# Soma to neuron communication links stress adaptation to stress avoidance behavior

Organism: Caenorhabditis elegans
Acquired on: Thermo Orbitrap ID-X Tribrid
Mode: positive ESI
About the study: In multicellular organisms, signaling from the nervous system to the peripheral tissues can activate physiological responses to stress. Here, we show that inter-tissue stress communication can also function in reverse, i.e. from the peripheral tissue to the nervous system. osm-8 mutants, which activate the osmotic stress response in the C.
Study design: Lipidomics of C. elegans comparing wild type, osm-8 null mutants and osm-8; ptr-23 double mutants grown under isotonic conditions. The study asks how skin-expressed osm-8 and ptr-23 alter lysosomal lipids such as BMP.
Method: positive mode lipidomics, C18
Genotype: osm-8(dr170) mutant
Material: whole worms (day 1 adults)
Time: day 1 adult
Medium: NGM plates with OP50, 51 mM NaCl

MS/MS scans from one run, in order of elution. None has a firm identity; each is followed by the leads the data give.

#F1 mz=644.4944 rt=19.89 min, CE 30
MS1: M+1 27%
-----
89.060   100 C4H9O2+
109.859   27
133.086   88 C6H13O3+
177.112   41 C8H17O4+
263.733   21
601.588   27
-----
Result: [M+NH4]+ of C32H66O11; a weak lead is CCCCCCCCCCCCOCCOCCOCCOCCOCCOCCOCCOCCOCCOCCO or something close to it. Likely class: Organooxygen compounds.
Candidates for C32H66O11 [M+NH4]+, with the chance of each: CCCCCCCCCCCCOCCOCCOCCOCCOCCOCCOCCOCCOCCOCCO: 31%; CCCCCCCCCCCCC(O)COCCOCCOCCOCCOCCOCCOCCOCCOCCO: 3%; not listed: 66%

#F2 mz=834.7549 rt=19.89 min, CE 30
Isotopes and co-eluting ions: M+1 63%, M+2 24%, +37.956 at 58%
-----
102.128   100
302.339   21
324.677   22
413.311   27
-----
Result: Ion formula probably C52H100NO6+.

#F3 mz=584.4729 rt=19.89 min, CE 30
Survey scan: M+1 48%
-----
84.039   13
88.112   23
89.060   88 C4H9O2+
133.086   100 C6H13O3+
135.948   22
-----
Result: Ion formula probably C30H66NO9+.

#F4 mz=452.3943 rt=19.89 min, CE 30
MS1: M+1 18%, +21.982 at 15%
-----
74.018   33
88.112   73
89.060   100
114.110   32
133.086   87
174.172   37
239.149   87 C10H23O6+
295.223   35
-----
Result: Ion formula probably C24H54NO6+. Likely class: Organooxygen compounds.

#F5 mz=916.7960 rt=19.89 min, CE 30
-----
105.070   41 C8H9+
107.085   39 C8H11+
109.101   31 C8H13+
117.069   43 C9H9+
119.086   52 C9H11+
121.101   52 C9H13+
123.117   16 C9H15+
129.070   16 C10H9+
131.085   50 C10H11+
133.101   34 C10H13+
135.117   22 C10H15+
143.085   16 C11H11+
145.101   30 C11H13+
147.117   26 C11H15+
149.133   19 C11H17+
159.116   39 C12H15+
161.133   29 C12H17+
163.148   24 C12H19+
171.117   13 C13H15+
173.132   23 C13H17+
175.149   21
184.074   12 C9H12O4+•
185.132   21 C14H17+
187.148   20 C14H19+
189.164   12 C14H21+
199.148   13 C15H19+
201.163   55 C15H21+
211.148   12 C16H19+
243.212   13
337.273   25 C21H37O3+
339.288   15 C21H39O3+
597.489   100
603.534   33 C39H71O4+
619.468   12
621.490   26
623.503   15
-----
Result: Ion formula probably C57H106NO7+. The spectrum may be mixed.

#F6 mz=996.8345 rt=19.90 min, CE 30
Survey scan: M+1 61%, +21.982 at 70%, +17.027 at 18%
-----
151.855   11
260.800   11
282.279   30 C18H36NO+
310.310   100 C20H40NO+
388.724   11
411.377   10
589.541   16
-----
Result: Ion formula probably C59H115NO8P+.

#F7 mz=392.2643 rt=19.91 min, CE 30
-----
57.070   9 C4H9+
71.085   16 C5H11+
72.089   3
82.941   2
82.947   2
88.112   10 C5H14N+
149.023   100 C8H5O3+
150.027   47
167.034   12 C8H7O4+
168.038   7
335.236   3
-----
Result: Ion formula probably C19H38NO7+. Another ion of the same compound would help confirm this. The spectrum may be mixed.

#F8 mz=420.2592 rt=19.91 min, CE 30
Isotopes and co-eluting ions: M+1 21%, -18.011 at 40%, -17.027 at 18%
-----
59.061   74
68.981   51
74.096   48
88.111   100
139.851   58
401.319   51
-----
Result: Ion formula probably C20H38NO8+. A better scan would help confirm this. Some main peaks are unassigned, so the spectrum may be mixed.

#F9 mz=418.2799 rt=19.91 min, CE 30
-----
73.083   15
74.096   25 C4H12N+
88.112   100 C5H14N+
102.127   32 C6H16N+
334.717   19
-----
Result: Ion formula probably C21H40NO7+. A better scan would help confirm this. The spectrum may be mixed.

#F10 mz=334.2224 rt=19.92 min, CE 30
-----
97.064   100 C6H9O+
113.060   86 C6H9O2+
114.876   70
181.973   75
-----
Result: Ion formula probably C16H32NO6+. The spectrum may be mixed.

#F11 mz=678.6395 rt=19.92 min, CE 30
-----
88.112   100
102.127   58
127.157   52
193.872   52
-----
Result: Ion formula probably C43H84NO4+. A better scan would help confirm this.

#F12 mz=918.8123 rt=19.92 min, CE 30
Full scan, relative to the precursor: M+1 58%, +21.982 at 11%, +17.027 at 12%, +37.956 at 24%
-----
105.070   45 C8H9+
107.086   57 C8H11+
109.101   90 C8H13+
119.086   40 C9H11+
121.101   60 C9H13+
123.116   43 C9H15+
131.085   51 C10H11+
135.117   49 C10H15+
145.101   46 C11H13+
149.133   35 C11H17+
161.133   35
189.164   24 C14H21+
192.067   24
201.164   31 C15H21+
256.217   33 C19H28+•
322.957   29
323.674   31
561.739   26
587.503   69 C38H67O4+
598.486   64
603.533   80 C39H71O4+
615.537   100
624.502   30
-----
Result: The ion is C57H108NO7+. Likely class: Glycerolipids.

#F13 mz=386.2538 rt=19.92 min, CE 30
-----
88.112   100 C5H14N+
100.944   20
102.128   38 C6H16N+
126.901   20
246.025   19
356.044   17
-----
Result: Ion formula probably C20H36NO6+. A better scan would help confirm this. The spectrum may be mixed.

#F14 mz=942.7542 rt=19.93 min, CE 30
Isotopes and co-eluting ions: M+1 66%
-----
105.070   36 C8H9+
107.085   46 C8H11+
109.101   28 C8H13+
117.070   30 C9H9+
119.085   47 C9H11+
121.101   40 C9H13+
123.117   27 C9H15+
129.070   20 C10H9+
131.086   42 C10H11+
133.102   48 C10H13+
135.116   20 C10H15+
145.102   38 C11H13+
147.117   29 C11H15+
149.132   16 C11H17+
151.957   10
159.118   28
161.133   27 C12H17+
163.148   11 C12H19+
171.116   12 C13H15+
173.133   32 C13H17+
175.148   16 C13H19+
184.074   11 C12H10NO+
185.132   22 C14H17+
189.163   12 C14H21+
197.132   14 C15H17+
201.163   50 C15H21+
263.239   12
267.211   12
337.271   22
361.274   15 C23H37O3+
579.672   11
621.493   33
623.502   100 C41H67O4+
624.507   11
645.483   19
-----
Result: Ion formula probably C61H100NO6+.

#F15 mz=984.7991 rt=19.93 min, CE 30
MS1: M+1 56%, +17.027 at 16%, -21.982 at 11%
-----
109.101   11 C8H13+
111.117   9 C8H15+
282.281   14
296.295   18 C19H38NO+
310.309   47 C20H40NO+
563.502   12 C36H67O4+
577.518   100 C37H69O4+
578.528   8 C33H73NO4P+
591.538   20
-----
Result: [M+H]+ of C57H110NO9P; a weak lead is CCCCCCCCC=CCCCCCCCCCCCCCC(=O)OC(COC(=O)CCCCCCCCC)COP(=O)(O)OCCNC(=O)CCCCCCCCCCCCCCCCC or something close to it. Likely class: Glycerophospholipids.
Candidates for C57H110NO9P [M+H]+, with the chance of each: CCCCCCCCC=CCCCCCCCC(=O)OC(COC(=O)CCCCCCCCCCCCCCC)COP(=O)(O)OCCNC(=O)CCCCCCCCCCCCCCCCC: 30%; CCCCCCC=CCCCCCCCCCC(=O)OCC(COP(=O)(O)OCCNC(=O)CCCCCCCCCCCCCCCCC)OC(=O)CCCCCCCCCCCCCCC: 17%; CCCCCCCCC=CCCCCCCCCCCCCCCCC(=O)OC(COC(=O)CCCCCCC)COP(=O)(O)OCCNC(=O)CCCCCCCCCCCCCCCCC: 4%; CCCCCCCCC=CCCCCCCCCCCCCCC(=O)OC(COC(=O)CCCCCCCCC)COP(=O)(O)OCCNC(=O)CCCCCCCCCCCCCCCCC: 4%; not listed: 45%

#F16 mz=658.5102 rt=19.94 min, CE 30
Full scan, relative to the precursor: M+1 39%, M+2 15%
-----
88.112   21
89.059   73 C4H9O2+
101.981   12
133.086   100 C6H13O3+
177.112   27 C8H17O4+
221.140   13 C13H19NO2+•
563.716   12
-----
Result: Ion formula probably C33H72NO11+. Likely class: Organooxygen compounds.
